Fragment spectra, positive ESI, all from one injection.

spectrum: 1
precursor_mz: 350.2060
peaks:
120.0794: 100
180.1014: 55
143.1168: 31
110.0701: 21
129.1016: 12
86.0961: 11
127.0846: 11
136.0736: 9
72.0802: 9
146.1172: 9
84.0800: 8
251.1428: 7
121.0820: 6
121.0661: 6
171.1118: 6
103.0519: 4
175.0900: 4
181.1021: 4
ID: Small ions: 121.0661 C8H9O+, 86.0961 C5H12N+, 84.0800 C5H10N+, 72.0802 C4H10N+. No formula scored well. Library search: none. RT 205 s.

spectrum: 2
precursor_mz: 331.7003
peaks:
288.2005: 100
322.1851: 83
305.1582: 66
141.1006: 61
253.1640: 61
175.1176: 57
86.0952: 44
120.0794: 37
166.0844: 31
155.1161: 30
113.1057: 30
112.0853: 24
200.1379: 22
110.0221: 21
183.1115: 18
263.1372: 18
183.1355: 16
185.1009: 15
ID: No formula scored well. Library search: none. RT 206 s.

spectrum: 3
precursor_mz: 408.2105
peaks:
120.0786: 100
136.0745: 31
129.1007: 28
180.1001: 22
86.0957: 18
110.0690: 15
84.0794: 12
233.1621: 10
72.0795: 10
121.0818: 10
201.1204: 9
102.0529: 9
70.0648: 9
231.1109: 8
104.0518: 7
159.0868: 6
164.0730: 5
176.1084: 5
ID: Small ions: 86.0957 C5H12N+, 70.0648 C4H8N+. No formula scored well. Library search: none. RT 207 s.

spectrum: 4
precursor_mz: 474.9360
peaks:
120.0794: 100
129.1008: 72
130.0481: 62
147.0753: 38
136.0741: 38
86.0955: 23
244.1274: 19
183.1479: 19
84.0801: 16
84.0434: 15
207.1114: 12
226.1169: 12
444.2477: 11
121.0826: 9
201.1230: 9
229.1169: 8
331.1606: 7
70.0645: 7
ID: Small ions: 86.0955 C5H12N+, 84.0801 C5H10N+, 70.0645 C4H8N+. No formula scored well. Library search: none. RT 208 s.

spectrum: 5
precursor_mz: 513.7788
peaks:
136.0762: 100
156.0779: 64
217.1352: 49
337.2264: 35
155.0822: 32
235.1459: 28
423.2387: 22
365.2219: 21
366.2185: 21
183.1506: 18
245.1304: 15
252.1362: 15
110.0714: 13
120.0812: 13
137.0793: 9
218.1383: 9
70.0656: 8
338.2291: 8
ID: Small ions: 70.0656 C4H8N+. No formula scored well. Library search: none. RT 211 s.

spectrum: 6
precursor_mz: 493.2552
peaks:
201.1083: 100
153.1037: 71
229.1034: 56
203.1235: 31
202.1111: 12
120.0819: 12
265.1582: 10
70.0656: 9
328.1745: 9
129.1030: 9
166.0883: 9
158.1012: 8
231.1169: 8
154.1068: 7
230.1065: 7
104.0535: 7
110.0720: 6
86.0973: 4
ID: C24H37N4O5S+; most likely C24H36N4O5S as [M+H]+. No structure assigned. RT 211 s.

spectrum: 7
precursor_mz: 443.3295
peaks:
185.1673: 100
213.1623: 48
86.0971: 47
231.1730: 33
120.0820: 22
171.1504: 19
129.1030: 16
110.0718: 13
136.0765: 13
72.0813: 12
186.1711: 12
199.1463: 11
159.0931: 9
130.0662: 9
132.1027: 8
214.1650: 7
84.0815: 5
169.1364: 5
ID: Tentative composition C22H43N4O5+. Confidence 0.69. RT 212 s.
Peaks:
  72.0813 C4H10N+
  84.0815 C5H10N+
  86.0971 C5H12N+
  110.0718 C5H8N3+
  130.0662 C9H8N+
  132.1027 C6H14NO2+
  136.0765 C8H10NO+
  159.0931 C10H11N2+
  171.1504 C9H19N2O+
  231.1730 C14H21N3+•

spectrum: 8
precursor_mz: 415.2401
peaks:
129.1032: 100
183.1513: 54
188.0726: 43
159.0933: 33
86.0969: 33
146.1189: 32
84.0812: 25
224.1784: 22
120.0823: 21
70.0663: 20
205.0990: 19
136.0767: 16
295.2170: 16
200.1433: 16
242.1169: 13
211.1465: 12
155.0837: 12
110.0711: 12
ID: Tentative composition C22H31N4O4+. A better scan would help confirm this. Confidence 0.60. RT 212 s.
Possible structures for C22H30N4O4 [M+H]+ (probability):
  CC(C)CC(NC(=O)C1CCCN1)C(=O)NC(Cc1c[nH]c2ccccc12)C(=O)O 0.15
  CCC(C)C(NC(=O)C1CCCN1)C(=O)NC(Cc1c[nH]c2ccccc12)C(=O)O 0.11
  none of these 0.74
Peaks:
  70.0663 C4H8N+
  84.0812 C5H10N+
  86.0969 C5H12N+
  110.0711 C5H8N3+
  136.0767 C8H10NO+
  146.1189 C7H16NO2+
  200.1433 C14H18N+
  205.0990 C11H13N2O2+
  295.2170 C20H27N2+

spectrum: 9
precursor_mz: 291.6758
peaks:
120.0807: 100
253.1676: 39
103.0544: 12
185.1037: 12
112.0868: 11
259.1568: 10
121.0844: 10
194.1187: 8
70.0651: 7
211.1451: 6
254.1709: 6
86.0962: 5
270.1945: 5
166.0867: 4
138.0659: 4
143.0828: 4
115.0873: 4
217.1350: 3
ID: Small ions: 86.0962 C5H12N+, 70.0651 C4H8N+. No formula scored well. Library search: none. RT 213 s.

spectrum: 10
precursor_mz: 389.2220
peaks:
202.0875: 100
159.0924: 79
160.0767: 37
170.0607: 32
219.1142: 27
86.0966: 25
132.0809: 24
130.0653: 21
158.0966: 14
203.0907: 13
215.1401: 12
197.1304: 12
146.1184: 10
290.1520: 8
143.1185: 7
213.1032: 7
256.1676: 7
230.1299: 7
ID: [M+H]+ of C20H28N4O4; a weak lead is CC(C)CC(NC(=O)C(C)NC(=O)C(N)Cc1c[nH]c2ccccc12)C(=O)O or something close to it. A better scan would help confirm this. Confidence 0.50. RT 213 s.
Possible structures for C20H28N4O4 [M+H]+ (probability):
  CC(C)CC(NC(=O)C(C)NC(=O)C(N)Cc1c[nH]c2ccccc12)C(=O)O 0.12
  CCC(C)C(NC(=O)C(C)NC(=O)C(N)Cc1c[nH]c2ccccc12)C(=O)O 0.06
  none of these 0.82
Peaks:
  86.0966 C5H12N+
  130.0653 C9H8N+
  132.0809 C9H10N+
  143.1185 C7H15N2O+
  146.1184 C7H16NO2+
  158.0966 C11H12N+
  159.0924 C10H11N2+
  160.0767 C10H10NO+
  170.0607 C11H8NO+
  202.0875 C12H12NO2+
  213.1032 C13H13N2O+
  215.1401 C10H19N2O3+
  219.1142 C12H15N2O2+
  230.1299 C13H16N3O+

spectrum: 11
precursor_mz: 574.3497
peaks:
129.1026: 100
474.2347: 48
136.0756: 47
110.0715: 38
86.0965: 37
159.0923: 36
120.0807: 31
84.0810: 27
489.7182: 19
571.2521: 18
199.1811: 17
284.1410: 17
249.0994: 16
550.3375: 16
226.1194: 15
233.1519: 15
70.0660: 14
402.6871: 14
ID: Small ions: 86.0965 C5H12N+, 84.0810 C5H10N+, 70.0660 C4H8N+. No formula scored well. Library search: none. RT 214 s.

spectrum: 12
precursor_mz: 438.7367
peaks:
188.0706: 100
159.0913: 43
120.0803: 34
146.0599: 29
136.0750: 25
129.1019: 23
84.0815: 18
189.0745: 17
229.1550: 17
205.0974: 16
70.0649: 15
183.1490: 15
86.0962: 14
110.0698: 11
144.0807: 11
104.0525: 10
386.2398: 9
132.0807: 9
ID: Small ions: 144.0807 C10H10N+, 132.0807 C9H10N+, 86.0962 C5H12N+, 84.0815 C5H10N+, 70.0649 C4H8N+. No formula scored well. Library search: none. RT 215 s.

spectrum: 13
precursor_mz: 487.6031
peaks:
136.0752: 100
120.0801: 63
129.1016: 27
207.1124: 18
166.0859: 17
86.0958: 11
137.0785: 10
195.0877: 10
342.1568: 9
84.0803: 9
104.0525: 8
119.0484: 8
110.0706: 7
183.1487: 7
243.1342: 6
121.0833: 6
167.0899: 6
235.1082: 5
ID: Small ions: 86.0958 C5H12N+, 84.0803 C5H10N+. No formula scored well. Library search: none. RT 215 s.

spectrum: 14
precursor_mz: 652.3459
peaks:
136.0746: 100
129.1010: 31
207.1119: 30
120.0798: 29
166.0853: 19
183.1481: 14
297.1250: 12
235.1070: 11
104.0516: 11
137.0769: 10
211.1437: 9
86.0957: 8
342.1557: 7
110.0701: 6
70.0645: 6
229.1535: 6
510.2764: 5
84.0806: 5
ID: Small ions: 86.0957 C5H12N+, 84.0806 C5H10N+, 70.0645 C4H8N+. No formula scored well. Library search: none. RT 217 s.

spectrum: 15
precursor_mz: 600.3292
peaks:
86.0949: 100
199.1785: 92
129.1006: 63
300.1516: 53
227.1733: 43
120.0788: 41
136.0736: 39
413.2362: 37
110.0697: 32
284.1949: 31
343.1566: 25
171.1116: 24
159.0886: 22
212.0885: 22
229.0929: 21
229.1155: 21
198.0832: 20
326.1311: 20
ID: Tentative composition C30H51NO9P+. The call may need more than this one scan. RT 234 s.

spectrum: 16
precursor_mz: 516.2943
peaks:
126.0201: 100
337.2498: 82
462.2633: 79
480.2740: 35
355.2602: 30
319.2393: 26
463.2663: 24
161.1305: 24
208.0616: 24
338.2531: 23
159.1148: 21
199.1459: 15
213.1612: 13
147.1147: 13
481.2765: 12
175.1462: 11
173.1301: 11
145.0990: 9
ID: Tentative composition C26H44NO7S+. The selected precursor is its M+2 isotope peak. RT 239 s.

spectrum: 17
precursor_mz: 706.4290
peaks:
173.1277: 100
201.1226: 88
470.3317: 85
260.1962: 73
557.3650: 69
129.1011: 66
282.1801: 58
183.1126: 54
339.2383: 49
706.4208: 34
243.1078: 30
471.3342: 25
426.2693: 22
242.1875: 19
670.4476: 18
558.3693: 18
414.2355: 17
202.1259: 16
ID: Mass differences fit HCl to 670.4476. No formula scored well. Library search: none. RT 241 s.

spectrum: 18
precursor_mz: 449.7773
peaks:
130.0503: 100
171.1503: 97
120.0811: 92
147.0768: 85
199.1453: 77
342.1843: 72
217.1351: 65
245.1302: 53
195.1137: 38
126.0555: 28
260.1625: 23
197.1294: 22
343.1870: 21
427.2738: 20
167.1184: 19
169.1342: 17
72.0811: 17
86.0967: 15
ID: Small ions: 171.1503 C9H19N2O+, 130.0503 C5H8NO3+, 86.0967 C5H12N+, 72.0811 C4H10N+. No formula scored well. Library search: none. RT 243 s.

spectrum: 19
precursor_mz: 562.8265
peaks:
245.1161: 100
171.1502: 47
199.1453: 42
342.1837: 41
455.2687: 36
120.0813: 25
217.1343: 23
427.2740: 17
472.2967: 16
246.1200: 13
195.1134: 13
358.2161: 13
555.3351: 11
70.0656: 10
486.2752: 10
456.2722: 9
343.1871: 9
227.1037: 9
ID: Small ions: 171.1502 C9H19N2O+, 70.0656 C4H8N+. No formula scored well. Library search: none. RT 244 s.

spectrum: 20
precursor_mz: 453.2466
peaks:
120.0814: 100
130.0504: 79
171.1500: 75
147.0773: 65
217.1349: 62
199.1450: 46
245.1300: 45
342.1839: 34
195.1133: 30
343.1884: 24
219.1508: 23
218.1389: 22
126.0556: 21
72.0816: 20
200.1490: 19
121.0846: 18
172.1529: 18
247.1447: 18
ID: Small ions: 130.0504 C5H8NO3+, 72.0816 C4H10N+. No formula scored well. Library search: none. RT 244 s.

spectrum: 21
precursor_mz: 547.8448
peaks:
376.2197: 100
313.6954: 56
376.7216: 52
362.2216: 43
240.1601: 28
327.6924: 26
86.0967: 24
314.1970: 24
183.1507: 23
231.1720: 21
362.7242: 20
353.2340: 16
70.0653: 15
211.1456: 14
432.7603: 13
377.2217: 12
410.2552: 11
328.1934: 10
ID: Small ions: 86.0967 C5H12N+, 70.0653 C4H8N+. No formula scored well. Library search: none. RT 244 s.

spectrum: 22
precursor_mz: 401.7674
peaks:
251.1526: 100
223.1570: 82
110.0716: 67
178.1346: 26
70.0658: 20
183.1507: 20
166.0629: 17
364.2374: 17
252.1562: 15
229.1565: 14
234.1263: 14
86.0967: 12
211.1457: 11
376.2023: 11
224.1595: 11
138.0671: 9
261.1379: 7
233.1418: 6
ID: Small ions: 86.0967 C5H12N+, 70.0658 C4H8N+. No formula scored well. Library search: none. RT 247 s.

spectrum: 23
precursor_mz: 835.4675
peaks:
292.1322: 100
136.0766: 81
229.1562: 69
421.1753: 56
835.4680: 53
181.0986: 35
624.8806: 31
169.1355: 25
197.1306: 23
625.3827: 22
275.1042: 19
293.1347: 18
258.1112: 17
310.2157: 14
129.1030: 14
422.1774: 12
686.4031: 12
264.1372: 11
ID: Small ions: 136.0766 C8H10NO+. No formula scored well. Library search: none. RT 247 s.

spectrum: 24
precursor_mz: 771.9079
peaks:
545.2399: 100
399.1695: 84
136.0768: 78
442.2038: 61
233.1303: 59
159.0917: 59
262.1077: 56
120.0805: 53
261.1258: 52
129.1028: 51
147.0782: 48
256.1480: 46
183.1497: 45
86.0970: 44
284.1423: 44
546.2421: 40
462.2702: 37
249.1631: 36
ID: Small ions: 159.0917 C10H11N2+, 136.0768 C8H10NO+, 86.0970 C5H12N+. No formula scored well. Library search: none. RT 248 s.

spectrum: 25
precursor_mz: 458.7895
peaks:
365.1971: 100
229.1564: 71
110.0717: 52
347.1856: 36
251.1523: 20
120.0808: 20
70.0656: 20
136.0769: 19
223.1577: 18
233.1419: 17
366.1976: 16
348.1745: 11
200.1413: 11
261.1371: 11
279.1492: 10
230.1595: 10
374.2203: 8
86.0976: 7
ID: Small ions: 136.0769 C8H10NO+, 86.0976 C5H12N+, 70.0656 C4H8N+. No formula scored well. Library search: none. RT 249 s.

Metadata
Species: Mus musculus
Instrument: impact
Method: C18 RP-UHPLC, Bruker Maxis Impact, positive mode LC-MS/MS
